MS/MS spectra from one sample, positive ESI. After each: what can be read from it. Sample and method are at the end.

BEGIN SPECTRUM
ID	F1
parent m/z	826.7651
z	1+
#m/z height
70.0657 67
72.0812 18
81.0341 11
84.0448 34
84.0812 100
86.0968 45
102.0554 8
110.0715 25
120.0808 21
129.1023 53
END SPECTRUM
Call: Fragments with one fitting formula: 129.1023 C6H13N2O+, 120.0808 C8H10N+, 110.0715 C5H8N3+, 102.0554 C4H8NO2+, 86.0968 C5H12N+, 84.0812 C5H10N+, 84.0448 C4H6NO+, 81.0341 C5H5O+, 72.0812 C4H10N+, 70.0657 C4H8N+. Often a marker: 120.0808 (phenylalanine immonium), 110.0715 (histidine immonium), 86.0968 (leucine or isoleucine immonium); isomers are possible. RT 6.2 min.

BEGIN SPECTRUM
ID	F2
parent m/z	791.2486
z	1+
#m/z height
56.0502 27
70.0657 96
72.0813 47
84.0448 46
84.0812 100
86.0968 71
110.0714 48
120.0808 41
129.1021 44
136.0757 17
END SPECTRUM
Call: Fragments with one fitting formula: 120.0808 C8H10N+, 110.0714 C5H8N3+, 86.0968 C5H12N+, 84.0812 C5H10N+, 84.0448 C4H6NO+, 72.0813 C4H10N+, 70.0657 C4H8N+, 56.0502 C3H6N+. Often a marker: 120.0808 (phenylalanine immonium), 110.0714 (histidine immonium), 84.0812 (lysine or pipecolate immonium); isomers are possible. RT 6.1 min.

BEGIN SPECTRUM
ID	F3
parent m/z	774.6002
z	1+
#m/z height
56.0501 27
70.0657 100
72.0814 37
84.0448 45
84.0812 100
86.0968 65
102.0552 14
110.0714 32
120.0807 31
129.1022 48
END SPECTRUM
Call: Fragments with one fitting formula: 120.0807 C8H10N+, 110.0714 C5H8N3+, 102.0552 C4H8NO2+, 86.0968 C5H12N+, 84.0812 C5H10N+, 84.0448 C4H6NO+, 72.0814 C4H10N+, 70.0657 C4H8N+, 56.0501 C3H6N+. Often a marker: 120.0807 (phenylalanine immonium), 110.0714 (histidine immonium), 86.0968 (leucine or isoleucine immonium); isomers are possible. RT 6.1 min.

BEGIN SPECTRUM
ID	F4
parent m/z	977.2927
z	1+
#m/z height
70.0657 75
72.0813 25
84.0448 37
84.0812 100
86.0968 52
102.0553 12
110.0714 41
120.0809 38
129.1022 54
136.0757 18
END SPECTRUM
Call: Fragments with one fitting formula: 120.0809 C8H10N+, 110.0714 C5H8N3+, 102.0553 C4H8NO2+, 86.0968 C5H12N+, 84.0812 C5H10N+, 84.0448 C4H6NO+, 72.0813 C4H10N+, 70.0657 C4H8N+. Often a marker: 120.0809 (phenylalanine immonium), 110.0714 (histidine immonium), 86.0968 (leucine or isoleucine immonium); isomers are possible. RT 6.1 min.

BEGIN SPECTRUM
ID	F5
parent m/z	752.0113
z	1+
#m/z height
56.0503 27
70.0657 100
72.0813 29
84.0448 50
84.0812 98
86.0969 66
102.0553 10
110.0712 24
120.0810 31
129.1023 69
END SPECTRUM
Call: Fragments with one fitting formula: 129.1023 C6H13N2O+, 120.0810 C8H10N+, 110.0712 C5H8N3+, 102.0553 C4H8NO2+, 86.0969 C5H12N+, 84.0812 C5H10N+, 84.0448 C4H6NO+, 72.0813 C4H10N+, 70.0657 C4H8N+, 56.0503 C3H6N+. Often a marker: 120.0810 (phenylalanine immonium), 110.0712 (histidine immonium), 86.0969 (leucine or isoleucine immonium); isomers are possible. RT 6.2 min.

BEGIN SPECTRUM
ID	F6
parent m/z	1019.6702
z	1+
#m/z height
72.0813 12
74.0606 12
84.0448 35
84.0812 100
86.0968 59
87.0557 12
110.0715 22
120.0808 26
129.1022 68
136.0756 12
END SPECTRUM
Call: Fragments with one fitting formula: 120.0808 C8H10N+, 110.0715 C5H8N3+, 87.0557 C3H7N2O+, 86.0968 C5H12N+, 84.0812 C5H10N+, 84.0448 C4H6NO+, 74.0606 C3H8NO+, 72.0813 C4H10N+. Often a marker: 120.0808 (phenylalanine immonium), 110.0715 (histidine immonium), 86.0968 (leucine or isoleucine immonium); isomers are possible. RT 6.1 min.

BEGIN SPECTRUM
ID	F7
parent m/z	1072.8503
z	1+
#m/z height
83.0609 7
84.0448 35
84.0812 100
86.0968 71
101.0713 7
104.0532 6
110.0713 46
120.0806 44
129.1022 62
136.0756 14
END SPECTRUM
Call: Fragments with one fitting formula: 120.0806 C8H10N+, 110.0713 C5H8N3+, 101.0713 C4H9N2O+, 86.0968 C5H12N+, 84.0812 C5H10N+, 84.0448 C4H6NO+, 83.0609 C4H7N2+. Often a marker: 120.0806 (phenylalanine immonium), 110.0713 (histidine immonium), 86.0968 (leucine or isoleucine immonium); isomers are possible. RT 6.1 min.

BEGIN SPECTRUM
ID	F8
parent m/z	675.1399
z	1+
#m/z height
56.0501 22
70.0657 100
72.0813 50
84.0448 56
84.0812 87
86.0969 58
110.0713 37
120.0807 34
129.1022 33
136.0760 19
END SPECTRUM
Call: Fragments with one fitting formula: 136.0760 C8H10NO+, 120.0807 C8H10N+, 110.0713 C5H8N3+, 86.0969 C5H12N+, 84.0812 C5H10N+, 84.0448 C4H6NO+, 72.0813 C4H10N+, 70.0657 C4H8N+, 56.0501 C3H6N+. Often a marker: 136.0760 (tyrosine immonium), 120.0807 (phenylalanine immonium), 110.0713 (histidine immonium); isomers are possible. Tentative formulas, best first: C21H32N4O19P+ (95% of fragment height); C28H27N4O16+ (95% of fragment height). RT 6.1 min.

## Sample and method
Species: Mus musculus
Mass spectrometer: Q Exactive Plus
Preparation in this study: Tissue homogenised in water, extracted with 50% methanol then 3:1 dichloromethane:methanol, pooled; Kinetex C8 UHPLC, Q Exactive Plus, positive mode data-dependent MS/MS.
Health: healthy
Strain: C3H/HeJ
Method: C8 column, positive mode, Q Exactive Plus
Treatment: uninfected, no treatment
Time: 17 days after infection
Material: oesophagus
Dataset: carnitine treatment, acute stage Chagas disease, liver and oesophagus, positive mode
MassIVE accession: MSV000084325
